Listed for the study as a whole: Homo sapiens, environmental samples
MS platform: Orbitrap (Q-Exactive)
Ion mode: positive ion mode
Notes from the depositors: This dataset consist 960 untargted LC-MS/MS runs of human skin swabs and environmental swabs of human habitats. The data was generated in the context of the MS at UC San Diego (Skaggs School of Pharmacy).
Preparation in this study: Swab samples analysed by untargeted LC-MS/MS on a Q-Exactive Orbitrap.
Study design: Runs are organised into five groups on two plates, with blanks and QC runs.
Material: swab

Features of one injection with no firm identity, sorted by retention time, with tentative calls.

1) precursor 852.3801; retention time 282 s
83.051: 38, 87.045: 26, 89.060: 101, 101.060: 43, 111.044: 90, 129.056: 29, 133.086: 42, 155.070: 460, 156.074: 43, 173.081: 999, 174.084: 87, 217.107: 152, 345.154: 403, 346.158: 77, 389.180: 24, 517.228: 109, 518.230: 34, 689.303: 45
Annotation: Fragments with one fitting formula: 111.044 C6H7O2+, 89.060 C4H9O2+.

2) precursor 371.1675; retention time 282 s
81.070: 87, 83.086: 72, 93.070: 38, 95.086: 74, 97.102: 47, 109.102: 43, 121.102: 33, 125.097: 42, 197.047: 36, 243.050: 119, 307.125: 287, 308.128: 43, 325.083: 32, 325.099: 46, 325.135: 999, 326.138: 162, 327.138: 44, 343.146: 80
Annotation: Fragments with one fitting formula: 95.086 C7H11+, 83.086 C6H11+, 81.070 C6H9+.

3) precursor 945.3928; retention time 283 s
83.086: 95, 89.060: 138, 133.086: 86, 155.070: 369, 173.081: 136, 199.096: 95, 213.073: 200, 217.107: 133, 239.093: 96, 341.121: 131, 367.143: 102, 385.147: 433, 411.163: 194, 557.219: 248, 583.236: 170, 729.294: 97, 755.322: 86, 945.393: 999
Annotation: Fragments with one fitting formula: 89.060 C4H9O2+, 83.086 C6H11+. Often a marker: 89.060 (polyethylene glycol unit); isomers are possible.

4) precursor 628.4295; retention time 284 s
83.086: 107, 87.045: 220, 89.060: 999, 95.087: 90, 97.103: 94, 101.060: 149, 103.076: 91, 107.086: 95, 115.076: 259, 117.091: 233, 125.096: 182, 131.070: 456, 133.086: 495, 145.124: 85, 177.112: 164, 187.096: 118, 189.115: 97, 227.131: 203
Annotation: Fragments with one fitting formula: 117.091 C6H13O2+, 115.076 C6H11O2+, 107.086 C8H11+, 103.076 C5H11O2+, 101.060 C5H9O2+, 89.060 C4H9O2+, 87.045 C4H7O2+, 83.086 C6H11+. Often a marker: 89.060 (polyethylene glycol unit); isomers are possible. Candidate ion formulas, none certain: C32H64NNaO7P+, score 0.10.

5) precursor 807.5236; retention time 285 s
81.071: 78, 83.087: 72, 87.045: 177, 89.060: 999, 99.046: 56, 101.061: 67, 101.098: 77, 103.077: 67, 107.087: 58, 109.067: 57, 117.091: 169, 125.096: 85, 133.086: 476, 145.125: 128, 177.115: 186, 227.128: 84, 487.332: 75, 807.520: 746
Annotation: Fragments with one fitting formula: 125.096 C8H13O+, 117.091 C6H13O2+, 89.060 C4H9O2+, 87.045 C4H7O2+. Often a marker: 89.060 (polyethylene glycol unit); isomers are possible.

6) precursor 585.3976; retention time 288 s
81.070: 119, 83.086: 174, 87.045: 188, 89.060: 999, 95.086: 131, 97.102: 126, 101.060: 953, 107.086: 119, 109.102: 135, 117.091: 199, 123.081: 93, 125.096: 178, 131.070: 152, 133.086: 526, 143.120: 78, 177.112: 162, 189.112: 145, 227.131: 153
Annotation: Fragments with one fitting formula: 125.096 C8H13O+, 117.091 C6H13O2+, 109.102 C8H13+, 107.086 C8H11+, 101.060 C5H9O2+, 97.102 C7H13+, 95.086 C7H11+, 89.060 C4H9O2+, 87.045 C4H7O2+, 83.086 C6H11+, 81.070 C6H9+. Often a marker: 89.060 (polyethylene glycol unit); isomers are possible. Candidate ion formulas, none certain: C32H57O9+, score 0.27.

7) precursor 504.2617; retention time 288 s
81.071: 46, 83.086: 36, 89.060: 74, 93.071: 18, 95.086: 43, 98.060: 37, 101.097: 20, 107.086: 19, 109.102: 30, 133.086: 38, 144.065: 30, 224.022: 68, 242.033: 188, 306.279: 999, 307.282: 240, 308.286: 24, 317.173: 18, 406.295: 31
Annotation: Best ion formula, uncertain: C24H42NO8S+.
Assigned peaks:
306.279 C20H36NO+
242.033 C6H12NO7S+
224.022 C6H10NO6S+
95.086 C7H11+
89.060 C4H9O2+
81.071 C6H9+
Candidates, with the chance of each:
CCCCCCCCCCCCCC=CC=CC(=O)NCCOC(=O)CC(C(=O)O)S(=O)(=O)O as [M+H]+ 0.20
CCCCCCC(O)CC=CCCCCCCCC(=O)NCCOC(=O)C(CC(=O)O)S(=O)(=O)O as [M+H-H2O]+ 0.03
other 0.77

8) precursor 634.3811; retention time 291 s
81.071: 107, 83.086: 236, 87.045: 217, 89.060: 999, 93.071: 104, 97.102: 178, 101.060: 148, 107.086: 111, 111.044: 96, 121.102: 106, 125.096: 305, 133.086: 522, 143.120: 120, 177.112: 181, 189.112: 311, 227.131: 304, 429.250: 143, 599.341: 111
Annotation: Best ion formula, uncertain: C31H56NO12+.
Assigned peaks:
429.250 C22H37O8+
227.131 C15H17NO+•
189.112 C9H17O4+
177.112 C8H17O4+
125.096 C8H13O+
121.102 C9H13+
111.044 C6H7O2+
107.086 C8H11+
101.060 C5H9O2+
97.102 C7H13+
89.060 C4H9O2+
87.045 C4H7O2+
83.086 C6H11+
81.071 C6H9+

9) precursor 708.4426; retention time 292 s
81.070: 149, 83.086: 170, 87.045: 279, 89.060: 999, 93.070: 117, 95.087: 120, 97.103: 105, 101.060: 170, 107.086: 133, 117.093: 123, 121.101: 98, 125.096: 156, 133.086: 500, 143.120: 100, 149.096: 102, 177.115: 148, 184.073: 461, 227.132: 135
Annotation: Fragments with one fitting formula: 149.096 C10H13O+, 125.096 C8H13O+, 121.101 C9H13+, 107.086 C8H11+, 101.060 C5H9O2+, 93.070 C7H9+, 89.060 C4H9O2+, 87.045 C4H7O2+, 83.086 C6H11+, 81.070 C6H9+. Often a marker: 89.060 (polyethylene glycol unit); isomers are possible. Candidate ion formulas, none certain: C35H67NO11P+, score 0.17; C37H62N3O10+, score 0.09.

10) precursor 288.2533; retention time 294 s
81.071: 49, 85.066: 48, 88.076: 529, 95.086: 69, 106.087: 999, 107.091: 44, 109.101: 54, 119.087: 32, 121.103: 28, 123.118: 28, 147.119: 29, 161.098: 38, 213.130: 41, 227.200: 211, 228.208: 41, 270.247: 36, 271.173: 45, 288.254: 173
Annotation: [M+H]+ of C16H33NO3; a weak lead is Lauryl diethanolamide, CCCCCCCCCCCC(=O)N(CCO)CCO or something close to it. This scan alone may not settle the call.
Assigned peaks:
288.254 precursor
227.200 C14H27O2+
109.101 C8H13+
106.087 C4H12NO2+
95.086 C7H11+
88.076 C4H10NO+
Candidates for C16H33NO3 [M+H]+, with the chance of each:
Lauryl diethanolamide, CCCCCCCCCCCC(=O)N(CCO)CCO 0.67
other 0.33

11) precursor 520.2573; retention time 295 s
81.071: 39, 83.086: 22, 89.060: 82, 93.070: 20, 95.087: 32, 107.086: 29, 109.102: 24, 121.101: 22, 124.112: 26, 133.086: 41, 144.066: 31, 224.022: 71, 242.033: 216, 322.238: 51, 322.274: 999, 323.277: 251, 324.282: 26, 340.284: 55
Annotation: Fragments with one fitting formula: 89.060 C4H9O2+. Candidate ion formulas, none certain: C24H42NO9S+, score 0.35.

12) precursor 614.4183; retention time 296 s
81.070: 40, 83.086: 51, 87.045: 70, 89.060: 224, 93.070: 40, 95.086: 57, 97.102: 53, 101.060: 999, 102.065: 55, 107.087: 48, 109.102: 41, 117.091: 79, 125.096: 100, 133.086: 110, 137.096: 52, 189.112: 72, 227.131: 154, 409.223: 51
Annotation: Fragments with one fitting formula: 125.096 C8H13O+, 117.091 C6H13O2+, 101.060 C5H9O2+, 97.102 C7H13+, 95.086 C7H11+, 89.060 C4H9O2+, 87.045 C4H7O2+, 83.086 C6H11+. Often a marker: 89.060 (polyethylene glycol unit); isomers are possible.

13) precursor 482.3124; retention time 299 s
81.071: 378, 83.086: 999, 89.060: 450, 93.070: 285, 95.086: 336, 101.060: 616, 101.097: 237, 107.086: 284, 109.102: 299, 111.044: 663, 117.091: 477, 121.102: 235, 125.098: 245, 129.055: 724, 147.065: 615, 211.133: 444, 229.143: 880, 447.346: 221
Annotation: Best ion formula, uncertain: C26H44NO7+.
Assigned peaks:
229.143 C12H21O4+
211.133 C12H19O3+
147.065 C6H11O4+
129.055 C6H9O3+
121.102 C9H13+
117.091 C6H13O2+
111.044 C6H7O2+
109.102 C8H13+
107.086 C8H11+
101.097 C6H13O+
101.060 C5H9O2+
95.086 C7H11+
93.070 C7H9+
83.086 C6H11+
81.071 C6H9+

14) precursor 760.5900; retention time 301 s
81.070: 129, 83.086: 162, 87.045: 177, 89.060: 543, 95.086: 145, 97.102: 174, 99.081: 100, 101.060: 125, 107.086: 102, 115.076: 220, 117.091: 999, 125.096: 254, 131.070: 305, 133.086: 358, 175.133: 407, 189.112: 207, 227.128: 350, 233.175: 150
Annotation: Fragments with one fitting formula: 125.096 C8H13O+, 117.091 C6H13O2+, 115.076 C6H11O2+, 107.086 C8H11+, 101.060 C5H9O2+, 99.081 C6H11O+, 97.102 C7H13+, 95.086 C7H11+, 89.060 C4H9O2+, 87.045 C4H7O2+, 83.086 C6H11+, 81.070 C6H9+. Often a marker: 89.060 (polyethylene glycol unit); isomers are possible.

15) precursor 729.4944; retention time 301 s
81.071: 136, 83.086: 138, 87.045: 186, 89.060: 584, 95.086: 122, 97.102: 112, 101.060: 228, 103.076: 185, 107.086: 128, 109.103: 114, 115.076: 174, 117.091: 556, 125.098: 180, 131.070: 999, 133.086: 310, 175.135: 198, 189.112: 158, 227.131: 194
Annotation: Fragments with one fitting formula: 117.091 C6H13O2+, 115.076 C6H11O2+, 107.086 C8H11+, 103.076 C5H11O2+, 101.060 C5H9O2+, 97.102 C7H13+, 95.086 C7H11+, 89.060 C4H9O2+, 87.045 C4H7O2+, 83.086 C6H11+, 81.071 C6H9+. Often a marker: 89.060 (polyethylene glycol unit); isomers are possible.

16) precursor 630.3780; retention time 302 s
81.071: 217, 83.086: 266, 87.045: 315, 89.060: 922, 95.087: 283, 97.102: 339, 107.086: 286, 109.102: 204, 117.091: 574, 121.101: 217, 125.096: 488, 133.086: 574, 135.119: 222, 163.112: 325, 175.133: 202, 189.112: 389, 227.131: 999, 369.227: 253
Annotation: Fragments with one fitting formula: 125.096 C8H13O+, 121.101 C9H13+, 117.091 C6H13O2+, 109.102 C8H13+, 107.086 C8H11+, 97.102 C7H13+, 89.060 C4H9O2+, 87.045 C4H7O2+, 83.086 C6H11+, 81.071 C6H9+. Often a marker: 89.060 (polyethylene glycol unit); isomers are possible. Candidate ion formulas, none certain: C32H57NO9P+, score 0.20.

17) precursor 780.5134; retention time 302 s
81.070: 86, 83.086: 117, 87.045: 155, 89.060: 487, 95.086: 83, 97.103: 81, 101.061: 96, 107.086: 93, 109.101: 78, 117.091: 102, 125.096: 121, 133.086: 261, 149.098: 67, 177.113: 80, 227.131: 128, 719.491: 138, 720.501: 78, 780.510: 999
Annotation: Fragments with one fitting formula: 125.096 C8H13O+, 117.091 C6H13O2+, 109.101 C8H13+, 107.086 C8H11+, 95.086 C7H11+, 89.060 C4H9O2+, 83.086 C6H11+, 81.070 C6H9+. Often a marker: 89.060 (polyethylene glycol unit); isomers are possible.

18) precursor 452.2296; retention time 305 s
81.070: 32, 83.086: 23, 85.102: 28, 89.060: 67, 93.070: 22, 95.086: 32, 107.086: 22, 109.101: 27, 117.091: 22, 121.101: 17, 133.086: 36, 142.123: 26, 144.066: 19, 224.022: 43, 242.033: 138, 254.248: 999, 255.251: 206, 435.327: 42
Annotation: Best ion formula, uncertain: C20H38NO8S+.
Assigned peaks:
254.248 C16H32NO+
242.033 C6H12NO7S+
224.022 C6H10NO6S+
89.060 C4H9O2+
Candidates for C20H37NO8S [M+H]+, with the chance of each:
4-oxo-2-sulfo-4-[2-(tetradecanoylamino)ethoxy]butanoic acid, CCCCCCCCCCCCCC(O)=NCCOC(=O)CC(C(=O)O)S(=O)(=O)O 0.19
other 0.81

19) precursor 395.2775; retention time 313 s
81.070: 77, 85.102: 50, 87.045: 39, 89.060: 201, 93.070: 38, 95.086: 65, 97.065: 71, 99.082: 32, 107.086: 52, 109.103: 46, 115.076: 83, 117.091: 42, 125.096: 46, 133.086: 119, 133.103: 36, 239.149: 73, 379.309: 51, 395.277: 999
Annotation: Best ion formula, uncertain: C21H40NaO5+.
Assigned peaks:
395.277 precursor
125.096 C8H13O+
117.091 C6H13O2+
115.076 C6H11O2+
107.086 C8H11+
97.065 C6H9O+
95.086 C7H11+
93.070 C7H9+
87.045 C4H7O2+
85.102 C6H13+
81.070 C6H9+

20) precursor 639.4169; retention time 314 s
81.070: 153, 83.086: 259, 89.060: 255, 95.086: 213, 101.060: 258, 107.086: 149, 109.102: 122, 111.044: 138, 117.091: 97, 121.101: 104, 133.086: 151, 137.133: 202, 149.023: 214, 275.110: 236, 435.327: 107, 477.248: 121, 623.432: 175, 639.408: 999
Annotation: Fragments with one fitting formula: 137.133 C10H17+, 121.101 C9H13+, 117.091 C6H13O2+, 111.044 C6H7O2+, 109.102 C8H13+, 107.086 C8H11+, 101.060 C5H9O2+, 95.086 C7H11+, 89.060 C4H9O2+, 83.086 C6H11+, 81.070 C6H9+. Often a marker: 89.060 (polyethylene glycol unit); isomers are possible.

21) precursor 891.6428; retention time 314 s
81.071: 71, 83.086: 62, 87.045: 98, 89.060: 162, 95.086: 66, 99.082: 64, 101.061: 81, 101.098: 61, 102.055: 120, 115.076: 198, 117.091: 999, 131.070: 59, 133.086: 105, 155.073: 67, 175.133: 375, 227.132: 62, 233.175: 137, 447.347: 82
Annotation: Fragments with one fitting formula: 117.091 C6H13O2+, 115.076 C6H11O2+, 102.055 C4H8NO2+, 95.086 C7H11+, 89.060 C4H9O2+, 87.045 C4H7O2+, 83.086 C6H11+. Often a marker: 89.060 (polyethylene glycol unit); isomers are possible.

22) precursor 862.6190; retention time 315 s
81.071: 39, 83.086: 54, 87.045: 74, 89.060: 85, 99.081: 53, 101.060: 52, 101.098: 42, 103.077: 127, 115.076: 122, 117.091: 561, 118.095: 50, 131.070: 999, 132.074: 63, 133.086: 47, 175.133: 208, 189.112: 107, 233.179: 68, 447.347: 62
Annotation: Fragments with one fitting formula: 117.091 C6H13O2+, 115.076 C6H11O2+, 101.060 C5H9O2+, 99.081 C6H11O+, 89.060 C4H9O2+, 87.045 C4H7O2+, 83.086 C6H11+.

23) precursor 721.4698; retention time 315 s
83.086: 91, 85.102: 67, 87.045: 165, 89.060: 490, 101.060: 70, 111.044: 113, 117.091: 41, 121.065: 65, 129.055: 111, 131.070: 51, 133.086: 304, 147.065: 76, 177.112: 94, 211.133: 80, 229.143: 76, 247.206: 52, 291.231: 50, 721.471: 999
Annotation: Fragments with one fitting formula: 121.065 C8H9O+, 117.091 C6H13O2+, 111.044 C6H7O2+, 101.060 C5H9O2+, 89.060 C4H9O2+, 87.045 C4H7O2+, 85.102 C6H13+, 83.086 C6H11+. Often a marker: 89.060 (polyethylene glycol unit); isomers are possible.

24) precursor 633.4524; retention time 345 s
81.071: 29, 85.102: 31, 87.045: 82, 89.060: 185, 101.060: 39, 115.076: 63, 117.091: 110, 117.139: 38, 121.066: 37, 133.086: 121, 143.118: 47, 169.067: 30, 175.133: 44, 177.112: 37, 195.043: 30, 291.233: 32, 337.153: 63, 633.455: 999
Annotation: Likely formula C32H66O10 ([M+Na]+, ion C32H66NaO10+). Class: Organooxygen compounds. Another ion of the same compound would help confirm this.
Assigned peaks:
633.455 precursor
291.233 C19H31O2+
177.112 C8H17O4+
175.133 C9H19O3+
117.091 C6H13O2+
115.076 C6H11O2+
101.060 C5H9O2+
89.060 C4H9O2+
87.045 C4H7O2+
85.102 C6H13+
81.071 C6H9+

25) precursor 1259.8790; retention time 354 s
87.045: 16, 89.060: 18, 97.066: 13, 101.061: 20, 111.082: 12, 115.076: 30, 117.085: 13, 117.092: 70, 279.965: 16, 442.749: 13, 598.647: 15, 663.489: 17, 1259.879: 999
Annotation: [M+Na]+ of C63H128O22, probably CC(O)COC(C)COC(C)COC(C)COC(C)COC(C)COC(C)COC(C)COC(C)COC(C)COC(C)COC(C)COC(C)COC(C)COC(C)COC(C)COC(C)COC(C)COC(C)COC(C)COC(C)CO. Another ion of the same compound would help confirm this.
Assigned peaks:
1259.879 precursor
117.092 C6H13O2+
115.076 C6H11O2+
101.061 C5H9O2+
97.066 C6H9O+
89.060 C4H9O2+ (piece *COC(C)CO)
87.045 C4H7O2+
